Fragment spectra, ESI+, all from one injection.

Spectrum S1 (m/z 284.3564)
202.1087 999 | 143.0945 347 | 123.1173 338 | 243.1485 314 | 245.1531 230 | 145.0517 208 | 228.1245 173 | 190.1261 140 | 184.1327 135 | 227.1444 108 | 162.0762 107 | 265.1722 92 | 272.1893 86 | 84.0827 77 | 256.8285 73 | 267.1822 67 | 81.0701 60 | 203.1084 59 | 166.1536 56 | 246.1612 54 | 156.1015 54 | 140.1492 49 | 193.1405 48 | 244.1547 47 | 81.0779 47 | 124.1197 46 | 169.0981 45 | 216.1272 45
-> Small ions: 81.0701 C6H9+. Retention time: 12.5 min.

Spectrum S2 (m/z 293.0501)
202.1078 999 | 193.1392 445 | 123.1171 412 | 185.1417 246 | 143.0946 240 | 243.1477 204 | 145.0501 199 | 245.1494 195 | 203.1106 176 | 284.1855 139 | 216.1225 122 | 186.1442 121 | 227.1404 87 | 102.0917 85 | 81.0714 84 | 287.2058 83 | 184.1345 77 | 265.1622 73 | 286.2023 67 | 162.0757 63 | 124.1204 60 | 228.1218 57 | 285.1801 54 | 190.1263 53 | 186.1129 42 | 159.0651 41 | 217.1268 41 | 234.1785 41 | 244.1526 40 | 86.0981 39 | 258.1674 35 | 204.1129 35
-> Small ions: 81.0714 C6H9+. Retention time: 12.4 min.

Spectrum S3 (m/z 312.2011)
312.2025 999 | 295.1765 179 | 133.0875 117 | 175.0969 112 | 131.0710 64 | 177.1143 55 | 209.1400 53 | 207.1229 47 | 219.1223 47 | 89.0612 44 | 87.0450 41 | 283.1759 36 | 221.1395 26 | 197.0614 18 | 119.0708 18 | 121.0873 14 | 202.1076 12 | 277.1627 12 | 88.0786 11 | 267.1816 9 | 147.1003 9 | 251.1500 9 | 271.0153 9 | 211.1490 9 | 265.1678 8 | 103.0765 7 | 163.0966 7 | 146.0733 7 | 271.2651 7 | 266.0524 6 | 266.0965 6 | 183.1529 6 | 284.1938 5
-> Precursor loses NH3 to 295.1765, C3H9NO2 to 221.1395. Ranked ion formulas (unconfirmed): C13H30NO7+ (77% of fragment height). If right, neutral C13H26O7, [M+NH4]+. If C13H30NO7+: assigned ions: 295.1765 C13H27O7+, 283.1759 C12H27O7+, 267.1816 C12H27O6+, 251.1500 C11H23O6+, 221.1395 C10H21O5+, 219.1223 C10H19O5+, 209.1400 C9H21O5+, 207.1229 C9H19O5+, 133.0875 C6H13O3+, 131.0710 C6H11O3+, 121.0873 C5H13O3+, 119.0708 C5H11O3+, 89.0612 C4H9O2+, 87.0450 C4H7O2+. Retention time: 12.4 min.

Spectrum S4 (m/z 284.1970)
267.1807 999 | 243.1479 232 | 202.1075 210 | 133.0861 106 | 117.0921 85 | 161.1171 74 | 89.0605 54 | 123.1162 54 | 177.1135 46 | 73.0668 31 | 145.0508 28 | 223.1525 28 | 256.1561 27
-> Small ions: 117.0921 C6H13O2+, 89.0605 C4H9O2+. Retention time: 12.3 min.

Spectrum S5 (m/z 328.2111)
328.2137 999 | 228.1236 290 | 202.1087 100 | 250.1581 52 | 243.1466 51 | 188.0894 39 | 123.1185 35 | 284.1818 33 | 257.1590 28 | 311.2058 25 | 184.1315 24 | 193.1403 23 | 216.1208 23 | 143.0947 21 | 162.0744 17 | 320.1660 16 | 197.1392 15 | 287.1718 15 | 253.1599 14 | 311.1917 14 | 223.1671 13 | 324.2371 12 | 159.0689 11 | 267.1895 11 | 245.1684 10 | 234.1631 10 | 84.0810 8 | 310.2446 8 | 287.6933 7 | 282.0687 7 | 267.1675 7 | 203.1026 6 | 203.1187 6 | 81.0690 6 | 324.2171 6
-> Small ions: 123.1185 C9H15+. Ranked ion formulas (unconfirmed): C17H30NO5+ (48% of fragment height). Retention time: 12.3 min.

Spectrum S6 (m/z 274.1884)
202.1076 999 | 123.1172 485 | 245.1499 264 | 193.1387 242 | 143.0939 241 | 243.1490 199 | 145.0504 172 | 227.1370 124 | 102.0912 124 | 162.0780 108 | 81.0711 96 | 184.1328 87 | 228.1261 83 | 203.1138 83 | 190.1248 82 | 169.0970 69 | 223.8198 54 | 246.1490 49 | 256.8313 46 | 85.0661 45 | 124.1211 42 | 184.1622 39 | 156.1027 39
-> Small ions: 123.1172 C9H15+, 81.0711 C6H9+. Retention time: 12.3 min.

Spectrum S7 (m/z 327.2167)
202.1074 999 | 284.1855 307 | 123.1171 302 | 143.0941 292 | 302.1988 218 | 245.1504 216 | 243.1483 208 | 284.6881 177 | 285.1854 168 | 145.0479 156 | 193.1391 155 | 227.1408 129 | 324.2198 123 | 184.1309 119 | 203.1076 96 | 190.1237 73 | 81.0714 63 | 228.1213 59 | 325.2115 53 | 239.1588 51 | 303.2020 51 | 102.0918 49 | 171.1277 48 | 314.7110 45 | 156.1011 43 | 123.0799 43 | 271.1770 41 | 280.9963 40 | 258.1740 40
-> Small ions: 123.1171 C9H15+, 81.0714 C6H9+. Retention time: 12.3 min.

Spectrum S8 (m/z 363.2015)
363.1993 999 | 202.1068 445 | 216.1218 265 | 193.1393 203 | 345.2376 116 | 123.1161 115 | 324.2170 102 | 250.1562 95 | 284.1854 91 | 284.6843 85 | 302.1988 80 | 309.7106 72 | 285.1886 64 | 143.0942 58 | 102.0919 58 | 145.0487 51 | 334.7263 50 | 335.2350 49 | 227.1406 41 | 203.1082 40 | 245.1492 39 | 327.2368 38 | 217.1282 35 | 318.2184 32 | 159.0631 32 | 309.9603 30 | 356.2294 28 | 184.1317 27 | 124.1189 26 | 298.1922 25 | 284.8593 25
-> The ion is C15H32NaO8+. Another ion of the same compound would help confirm this. Retention time: 12.4 min.

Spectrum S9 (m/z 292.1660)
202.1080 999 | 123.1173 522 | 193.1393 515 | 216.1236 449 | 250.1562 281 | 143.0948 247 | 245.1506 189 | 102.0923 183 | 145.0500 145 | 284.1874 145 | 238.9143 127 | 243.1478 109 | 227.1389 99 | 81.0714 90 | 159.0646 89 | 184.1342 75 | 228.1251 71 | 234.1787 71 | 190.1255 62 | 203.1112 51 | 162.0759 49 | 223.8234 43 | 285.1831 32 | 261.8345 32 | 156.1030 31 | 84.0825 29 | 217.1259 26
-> Precursor loses C2H2O to 250.1562. Small ions: 123.1173 C9H15+, 102.0923 C5H12NO+, 81.0714 C6H9+. Retention time: 12.3 min.

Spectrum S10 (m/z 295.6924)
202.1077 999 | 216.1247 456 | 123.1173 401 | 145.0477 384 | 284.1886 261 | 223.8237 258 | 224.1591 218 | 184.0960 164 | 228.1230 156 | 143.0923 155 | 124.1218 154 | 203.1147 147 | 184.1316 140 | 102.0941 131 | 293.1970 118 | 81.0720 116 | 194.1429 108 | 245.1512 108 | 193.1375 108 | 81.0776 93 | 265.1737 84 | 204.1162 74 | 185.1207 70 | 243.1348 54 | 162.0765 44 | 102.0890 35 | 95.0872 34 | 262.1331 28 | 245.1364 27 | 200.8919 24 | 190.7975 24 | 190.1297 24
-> No confident match or formula. Retention time: 12.3 min.

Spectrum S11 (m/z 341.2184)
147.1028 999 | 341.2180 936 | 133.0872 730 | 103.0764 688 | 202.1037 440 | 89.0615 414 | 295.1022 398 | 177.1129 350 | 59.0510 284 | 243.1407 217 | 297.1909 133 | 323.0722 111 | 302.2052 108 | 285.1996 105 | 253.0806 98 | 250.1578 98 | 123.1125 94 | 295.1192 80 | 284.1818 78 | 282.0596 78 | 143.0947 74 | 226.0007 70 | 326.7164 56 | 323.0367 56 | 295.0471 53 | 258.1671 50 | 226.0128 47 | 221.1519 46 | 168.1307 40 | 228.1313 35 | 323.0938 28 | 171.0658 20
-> Likely formula C15H32O8 ([M+H]+, ion C15H33O8+). Likely class: Organooxygen compounds. Confidence 0.83. Retention time: 12.4 min.
Assigned peaks: 341.2180 = precursor; 297.1909 = C13H29O7+; 177.1129 = C8H17O4+; 147.1028 = C7H15O3+; 133.0872 = C6H13O3+; 103.0764 = C5H11O2+
Chance of each structure for C15H32O8 [M+H]+: COCCOCCOCCOCCOCCOCCOCCO 0.38; COCCOCC(COC)OCCOCC(COC)OCCO 0.04; COCCOCCOCCOCOCCOCCOCCOC 0.03; not listed 0.55

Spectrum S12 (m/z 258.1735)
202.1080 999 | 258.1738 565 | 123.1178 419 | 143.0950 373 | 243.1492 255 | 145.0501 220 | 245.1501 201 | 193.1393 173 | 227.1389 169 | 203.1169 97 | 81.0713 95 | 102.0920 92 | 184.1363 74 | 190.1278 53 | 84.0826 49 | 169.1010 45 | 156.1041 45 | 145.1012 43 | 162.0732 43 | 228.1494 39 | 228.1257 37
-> Small ions: 123.1178 C9H15+, 81.0713 C6H9+. Retention time: 12.5 min.

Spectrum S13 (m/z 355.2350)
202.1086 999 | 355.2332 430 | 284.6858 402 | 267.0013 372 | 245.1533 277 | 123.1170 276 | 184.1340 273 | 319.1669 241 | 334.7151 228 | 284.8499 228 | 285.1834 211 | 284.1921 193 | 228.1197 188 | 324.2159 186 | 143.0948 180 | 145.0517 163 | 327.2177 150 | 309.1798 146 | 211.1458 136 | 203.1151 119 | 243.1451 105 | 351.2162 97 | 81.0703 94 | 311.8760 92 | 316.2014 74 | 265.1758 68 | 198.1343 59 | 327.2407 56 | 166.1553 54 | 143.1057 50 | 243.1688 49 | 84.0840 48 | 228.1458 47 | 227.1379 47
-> Small ions: 123.1170 C9H15+, 81.0703 C6H9+. Retention time: 12.4 min.

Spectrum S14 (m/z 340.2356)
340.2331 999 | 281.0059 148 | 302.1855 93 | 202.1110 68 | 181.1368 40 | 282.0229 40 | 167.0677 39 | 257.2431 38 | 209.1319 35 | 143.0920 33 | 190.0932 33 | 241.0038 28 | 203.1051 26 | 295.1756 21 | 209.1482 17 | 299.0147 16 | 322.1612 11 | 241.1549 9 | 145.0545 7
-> Best ion formula, uncertain: C15H34NO7+. Another ion of the same compound would help confirm this. Retention time: 12.4 min.

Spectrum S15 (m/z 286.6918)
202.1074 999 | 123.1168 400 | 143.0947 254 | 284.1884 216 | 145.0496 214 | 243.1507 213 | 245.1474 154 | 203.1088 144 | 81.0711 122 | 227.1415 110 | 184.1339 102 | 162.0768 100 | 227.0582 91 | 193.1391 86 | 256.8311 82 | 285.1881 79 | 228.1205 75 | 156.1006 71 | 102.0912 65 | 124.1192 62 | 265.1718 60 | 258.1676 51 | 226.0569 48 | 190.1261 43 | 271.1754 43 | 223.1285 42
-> Small ions: 81.0711 C6H9+. Retention time: 12.4 min.

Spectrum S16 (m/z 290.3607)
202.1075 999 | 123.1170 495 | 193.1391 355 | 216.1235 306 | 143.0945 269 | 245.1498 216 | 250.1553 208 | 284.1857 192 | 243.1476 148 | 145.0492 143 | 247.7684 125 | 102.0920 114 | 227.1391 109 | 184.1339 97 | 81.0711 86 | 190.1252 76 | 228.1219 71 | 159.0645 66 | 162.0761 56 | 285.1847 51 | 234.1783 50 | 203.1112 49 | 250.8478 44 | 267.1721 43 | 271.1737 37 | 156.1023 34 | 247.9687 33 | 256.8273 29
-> Small ions: 81.0711 C6H9+. Retention time: 12.3 min.

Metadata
Acquired on: TripleTOF 5600
Treatment: 5.13 M NaCl
Method: TripleTOF 5600+ positive, Phenyl-Hexyl nanoLC
Material: culture medium
Run type: medium control
Title: Untargeted Metabolomics of cell-free extracts from Aspergillus sydowii grown under low- and high-salt conditions
